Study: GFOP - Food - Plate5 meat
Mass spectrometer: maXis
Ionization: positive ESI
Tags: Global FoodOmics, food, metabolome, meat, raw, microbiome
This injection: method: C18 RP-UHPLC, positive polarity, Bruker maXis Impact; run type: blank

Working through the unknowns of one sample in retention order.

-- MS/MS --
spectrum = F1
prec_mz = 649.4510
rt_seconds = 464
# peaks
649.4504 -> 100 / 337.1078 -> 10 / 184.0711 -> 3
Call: Ion formula probably C32H66NaO11+. Another ion of the same compound would help confirm this.

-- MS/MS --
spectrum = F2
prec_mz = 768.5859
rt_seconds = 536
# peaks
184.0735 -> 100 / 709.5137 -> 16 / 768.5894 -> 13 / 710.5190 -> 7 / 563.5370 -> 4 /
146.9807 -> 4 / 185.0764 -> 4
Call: Neutral losses: C3H9N to 709.5137. Ion formula probably C44H83NO7P+. Another ion of the same compound would help confirm this. (p = 0.64)

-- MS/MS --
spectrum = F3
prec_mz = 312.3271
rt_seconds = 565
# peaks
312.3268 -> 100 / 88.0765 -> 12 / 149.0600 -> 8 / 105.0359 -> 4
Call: Composition C20H42NO+; not identified further. A better scan would help confirm this. (p = 0.96)

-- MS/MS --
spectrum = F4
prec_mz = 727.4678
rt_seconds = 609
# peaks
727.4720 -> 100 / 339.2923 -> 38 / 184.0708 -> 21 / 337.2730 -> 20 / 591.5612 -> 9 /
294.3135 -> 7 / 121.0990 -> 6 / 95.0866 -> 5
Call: Fragments with one fitting formula: 95.0866 C7H11+. Tentative formulas, best first: C41H69NaO7P+ (78% of fragment height). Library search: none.

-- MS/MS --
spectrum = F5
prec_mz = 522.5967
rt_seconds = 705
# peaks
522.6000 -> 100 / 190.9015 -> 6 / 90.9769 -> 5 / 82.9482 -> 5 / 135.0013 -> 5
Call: Ion formula probably C36H76N+.

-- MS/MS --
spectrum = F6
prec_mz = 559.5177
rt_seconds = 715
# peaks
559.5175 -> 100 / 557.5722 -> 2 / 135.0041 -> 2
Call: Composition C34H68N2NaO2+; not identified further. Another ion of the same compound would help confirm this.

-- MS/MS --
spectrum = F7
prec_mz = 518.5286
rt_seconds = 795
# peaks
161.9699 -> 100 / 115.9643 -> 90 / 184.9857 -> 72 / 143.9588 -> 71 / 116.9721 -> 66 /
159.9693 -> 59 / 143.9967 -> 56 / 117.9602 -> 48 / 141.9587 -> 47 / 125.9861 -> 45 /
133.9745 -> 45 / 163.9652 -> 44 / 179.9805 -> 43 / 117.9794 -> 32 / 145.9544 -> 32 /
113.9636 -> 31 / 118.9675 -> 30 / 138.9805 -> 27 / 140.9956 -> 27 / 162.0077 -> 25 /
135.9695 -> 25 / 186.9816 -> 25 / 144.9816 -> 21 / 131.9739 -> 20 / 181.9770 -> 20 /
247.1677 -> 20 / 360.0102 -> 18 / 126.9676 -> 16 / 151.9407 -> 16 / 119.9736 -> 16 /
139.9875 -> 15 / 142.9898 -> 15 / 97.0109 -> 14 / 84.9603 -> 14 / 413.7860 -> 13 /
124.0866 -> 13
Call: Likely inorganic or metal-containing ion. (p = 0.65)
